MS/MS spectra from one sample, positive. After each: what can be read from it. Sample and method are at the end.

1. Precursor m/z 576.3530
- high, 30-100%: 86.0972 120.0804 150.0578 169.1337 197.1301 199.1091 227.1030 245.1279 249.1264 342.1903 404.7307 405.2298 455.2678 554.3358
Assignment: Tentative composition C28H46N7O6+. The call may need more than this one scan. Confidence 0.51. Eluted at 4.0 min.

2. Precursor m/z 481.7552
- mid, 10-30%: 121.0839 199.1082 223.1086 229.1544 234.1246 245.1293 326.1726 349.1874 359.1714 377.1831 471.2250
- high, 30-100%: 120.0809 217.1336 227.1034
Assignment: Low-mass fragments fit 120.0809 C8H10N+. Often a marker: 120.0809 (phenylalanine immonium); isomers are possible. Eluted at 4.0 min.

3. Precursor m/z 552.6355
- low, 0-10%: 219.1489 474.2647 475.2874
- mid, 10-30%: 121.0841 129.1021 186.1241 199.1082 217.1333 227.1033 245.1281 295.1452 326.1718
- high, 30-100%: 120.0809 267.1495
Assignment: Low-mass fragments fit 120.0809 C8H10N+. Often a marker: 120.0809 (phenylalanine immonium); isomers are possible. Eluted at 4.0 min.

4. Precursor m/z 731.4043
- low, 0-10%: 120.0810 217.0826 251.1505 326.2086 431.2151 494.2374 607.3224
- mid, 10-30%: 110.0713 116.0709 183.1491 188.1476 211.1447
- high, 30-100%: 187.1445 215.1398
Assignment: Low-mass fragments fit 120.0810 C8H10N+, 116.0709 C5H10NO2+. Eluted at 4.1 min.

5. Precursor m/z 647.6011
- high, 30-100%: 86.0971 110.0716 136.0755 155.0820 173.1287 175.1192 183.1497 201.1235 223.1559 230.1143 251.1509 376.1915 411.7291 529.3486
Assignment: Low-mass fragments fit 86.0971 C5H12N+. Often a marker: 86.0971 (leucine or isoleucine immonium); isomers are possible. Eluted at 4.1 min.

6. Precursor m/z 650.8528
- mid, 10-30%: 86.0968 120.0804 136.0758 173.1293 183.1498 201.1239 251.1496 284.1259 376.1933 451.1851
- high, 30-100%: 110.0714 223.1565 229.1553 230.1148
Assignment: Low-mass fragments fit 86.0968 C5H12N+. Often a marker: 86.0968 (leucine or isoleucine immonium); isomers are possible. Eluted at 4.1 min.

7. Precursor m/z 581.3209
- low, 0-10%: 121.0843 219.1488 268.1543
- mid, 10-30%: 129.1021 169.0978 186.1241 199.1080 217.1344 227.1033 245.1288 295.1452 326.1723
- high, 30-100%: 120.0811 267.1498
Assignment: Low-mass fragments fit 120.0811 C8H10N+. Often a marker: 120.0811 (phenylalanine immonium); isomers are possible. Eluted at 4.1 min.

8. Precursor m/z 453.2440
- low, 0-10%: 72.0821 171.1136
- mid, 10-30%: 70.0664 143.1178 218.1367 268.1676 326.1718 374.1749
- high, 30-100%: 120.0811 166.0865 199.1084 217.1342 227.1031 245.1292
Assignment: Formula candidates: C23H37N2O5S+, score 0.14. Low-mass fragments fit 120.0811 C8H10N+, 72.0821 C4H10N+, 70.0664 C4H8N+. Often a marker: 120.0811 (phenylalanine immonium); isomers are possible. Eluted at 4.1 min.

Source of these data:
Sample origin: Mus musculus
Acquired on: impact
Method: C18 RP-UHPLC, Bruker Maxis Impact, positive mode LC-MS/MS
